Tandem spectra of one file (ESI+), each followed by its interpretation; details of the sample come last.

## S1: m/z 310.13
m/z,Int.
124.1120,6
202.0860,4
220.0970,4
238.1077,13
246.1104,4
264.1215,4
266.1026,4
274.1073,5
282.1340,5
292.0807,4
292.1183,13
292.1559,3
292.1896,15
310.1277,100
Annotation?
Probably not a sample metabolite as such: calcium adduct ion, CaC12H25NO4Na+. Retention time: 3.0 min.

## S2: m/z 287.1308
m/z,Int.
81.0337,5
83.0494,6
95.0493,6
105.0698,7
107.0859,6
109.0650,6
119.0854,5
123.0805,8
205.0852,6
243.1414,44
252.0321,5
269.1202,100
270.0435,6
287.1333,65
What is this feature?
By mass alone: 123.0805 C8H11O+, 119.0854 C9H11+, 109.0650 C7H9O+, 107.0859 C8H11+, 105.0698 C8H9+, 95.0493 C6H7O+, 83.0494 C5H7O+, 81.0337 C5H5O+. Retention time: 3.0 min.

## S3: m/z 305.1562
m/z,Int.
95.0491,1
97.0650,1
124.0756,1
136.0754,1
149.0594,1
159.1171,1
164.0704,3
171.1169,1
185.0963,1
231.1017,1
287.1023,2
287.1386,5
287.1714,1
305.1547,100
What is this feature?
By mass alone: 171.1169 C13H15+, 159.1171 C12H15+, 97.0650 C6H9O+, 95.0491 C6H7O+. Retention time: 3.0 min.

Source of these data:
Source given for the study: environmental samples
Acquired on: Q Exactive
Preparation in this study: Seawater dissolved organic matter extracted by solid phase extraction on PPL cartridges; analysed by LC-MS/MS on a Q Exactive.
This injection: extract: PPL solid phase extraction; material: coral reef seawater dissolved organic matter; setting: coral reef
Project: Coral Reef DOM - HRAMP
Repository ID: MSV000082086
